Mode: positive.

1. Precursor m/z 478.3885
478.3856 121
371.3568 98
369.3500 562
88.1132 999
Best ion formula, uncertain: C29H52NO4+. tR 11.1 min.

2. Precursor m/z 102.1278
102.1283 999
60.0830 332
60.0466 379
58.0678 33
Best ion formula, uncertain: C6H16N+. May be an in-source fragment. tR 11.1 min.

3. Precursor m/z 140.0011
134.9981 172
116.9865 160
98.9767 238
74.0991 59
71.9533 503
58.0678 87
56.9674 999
Likely inorganic or metal-containing ion. Confidence 0.80. tR 18.2 min.

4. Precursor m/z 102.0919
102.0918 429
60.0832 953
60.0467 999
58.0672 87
Best ion formula, uncertain: C5H12NO+. tR 16.9 min.

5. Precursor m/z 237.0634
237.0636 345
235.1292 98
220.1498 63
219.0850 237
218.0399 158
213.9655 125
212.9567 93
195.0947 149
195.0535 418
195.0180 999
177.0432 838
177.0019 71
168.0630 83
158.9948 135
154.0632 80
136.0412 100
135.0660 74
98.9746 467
Likely metal adduct ion. Confidence 0.68. tR 18.1 min.

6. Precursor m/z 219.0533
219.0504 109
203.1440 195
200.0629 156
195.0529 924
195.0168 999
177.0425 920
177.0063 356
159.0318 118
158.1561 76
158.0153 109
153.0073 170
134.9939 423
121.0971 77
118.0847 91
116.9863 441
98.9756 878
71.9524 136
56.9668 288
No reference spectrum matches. Formula: undetermined. Mass differences fit C2H2O to 177.0425, C3H6 to 177.0063, C2H4O2 to 159.0318. Low-mass fragments fit 118.0847 C5H12NO2+. tR 18.2 min.

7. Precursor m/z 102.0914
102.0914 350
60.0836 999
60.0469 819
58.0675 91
Best ion formula, uncertain: C5H12NO+. tR 11.6 min.

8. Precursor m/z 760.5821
760.5787 999 precursor
670.6428 94
515.4079 50
383.3278 69 C27H43O+
369.3501 812 C27H45+
184.0723 337 C5H15NO4P+
Likely the lipid PC 34:1 (C42H82NO8P, [M+H]+). A better scan would help confirm this. Confidence 0.80. tR 11.4 min.

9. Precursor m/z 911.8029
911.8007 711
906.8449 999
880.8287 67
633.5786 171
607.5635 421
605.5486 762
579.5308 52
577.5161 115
Composition C57H108NaO6+; not identified further. Class: Glycerolipids. This ion alone may not settle the call. Confidence 0.96. tR 11.1 min.

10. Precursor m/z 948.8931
948.8915 999 precursor
945.8457 7
666.6144 12
369.3510 161 C27H45+
161.1322 7 C12H17+
147.1170 7 C11H15+
88.1133 141
C60H118NO6+; most likely C60H114O6 as [M+NH4]+. No structure assigned. Class: Glycerolipids. A better scan would help confirm this. Confidence 0.86. tR 10.9 min.

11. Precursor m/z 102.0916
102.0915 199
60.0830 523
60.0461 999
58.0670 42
Best ion formula, uncertain: C5H12NO+. Much of the strong signal is not assigned to this ion. tR 18.0 min.

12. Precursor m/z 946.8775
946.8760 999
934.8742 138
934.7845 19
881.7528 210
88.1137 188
Best ion formula, uncertain: C60H116NO6+. A better scan would help confirm this. tR 10.7 min.

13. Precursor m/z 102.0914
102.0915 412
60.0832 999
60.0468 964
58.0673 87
Best ion formula, uncertain: C5H12NO+. tR 17.6 min.

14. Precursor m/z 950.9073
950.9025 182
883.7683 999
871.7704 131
Best ion formula, uncertain: C60H120NO6+. Much of the strong signal is not assigned to this ion. tR 11.0 min.

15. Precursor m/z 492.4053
492.4037 104 precursor
391.2831 249 C24H39O4+
279.1582 76 C16H23O4+
191.0686 49 C11H11O3+
167.0330 141 C8H7O4+
149.0231 999 C8H5O3+
102.1280 866 C6H16N+
Best ion formula, uncertain: C30H54NO4+. A better scan would help confirm this. Confidence 0.59. tR 11.1 min.

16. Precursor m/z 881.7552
881.7516 999 precursor
878.9269 8
625.5125 10 C39H70NaO4+
605.5427 6 C37H74NaO4+
603.5310 110
599.4975 12
579.5288 27
577.5154 140
575.4993 30
265.2517 6 C18H33O+
Best ion formula, uncertain: C55H102NaO6+. tR 10.7 min.

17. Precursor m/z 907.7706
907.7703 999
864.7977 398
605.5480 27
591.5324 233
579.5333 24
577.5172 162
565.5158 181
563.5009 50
Composition C57H104NaO6+; not identified further. Class: Glycerolipids. This ion alone may not settle the call. Confidence 0.96. tR 10.7 min.

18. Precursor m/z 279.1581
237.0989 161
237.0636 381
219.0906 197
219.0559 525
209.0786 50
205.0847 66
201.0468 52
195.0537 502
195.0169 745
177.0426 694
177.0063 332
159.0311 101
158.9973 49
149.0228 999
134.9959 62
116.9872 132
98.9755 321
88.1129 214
C16H23O4+; most likely C16H22O4 as [M+H]+. No structure assigned. Much of the strong signal is not assigned to this ion. tR 11.6 min.

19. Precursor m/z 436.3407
436.3412 474 precursor
419.3086 64
391.2833 531 C24H39O4+ (loss of C2H7N)
279.1580 103 C16H23O4+
209.0810 81 C11H13O4+
191.0716 59
167.0339 167 C8H7O4+
149.0226 999 C8H5O3+
C26H46NO4+; most likely C26H42O4 as [M+NH4]+. No structure assigned. Class: Benzene and substituted derivatives. A better scan would help confirm this. Confidence 0.88. tR 11.5 min.

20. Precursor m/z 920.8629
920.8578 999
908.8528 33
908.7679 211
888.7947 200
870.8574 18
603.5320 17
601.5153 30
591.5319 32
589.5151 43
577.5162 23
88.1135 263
Best ion formula, uncertain: C58H114NO6+. A better scan would help confirm this. tR 10.6 min.

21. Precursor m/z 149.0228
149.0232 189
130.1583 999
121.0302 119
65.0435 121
Best ion formula, uncertain: C8H5O3+. May be an in-source fragment. Much of the strong signal is not assigned to this ion. tR 11.4 min.

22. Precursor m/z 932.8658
932.8596 999 precursor
911.7997 290
906.8445 160 C57H112NO6+ (loss of C2H2)
661.6093 19 C43H81O4+
659.5932 156 C43H79O4+
635.5937 72 C41H79O4+
633.5786 189 C41H77O4+
631.5625 67 C41H75O4+
607.5625 51 C39H75O4+
605.5469 126 C39H73O4+
603.5319 52 C39H71O4+
577.5161 85 C37H69O4+
575.5002 64 C37H67O4+
549.4839 15 C35H65O4+
Composition C59H114NO6+; not identified further. Class: Glycerolipids. Confidence 0.91. tR 11.1 min.

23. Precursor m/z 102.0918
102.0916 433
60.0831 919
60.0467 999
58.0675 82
Best ion formula, uncertain: C5H12NO+. tR 12.1 min.

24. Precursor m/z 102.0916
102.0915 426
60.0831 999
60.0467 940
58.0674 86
Best ion formula, uncertain: C5H12NO+. tR 14.7 min.

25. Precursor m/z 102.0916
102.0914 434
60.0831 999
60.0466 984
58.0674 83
Best ion formula, uncertain: C5H12NO+. tR 14.2 min.

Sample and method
Organism or sample type: Homo sapiens
Study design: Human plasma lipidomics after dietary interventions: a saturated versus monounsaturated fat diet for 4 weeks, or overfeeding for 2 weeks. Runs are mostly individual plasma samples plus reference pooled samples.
Material: plasma
Data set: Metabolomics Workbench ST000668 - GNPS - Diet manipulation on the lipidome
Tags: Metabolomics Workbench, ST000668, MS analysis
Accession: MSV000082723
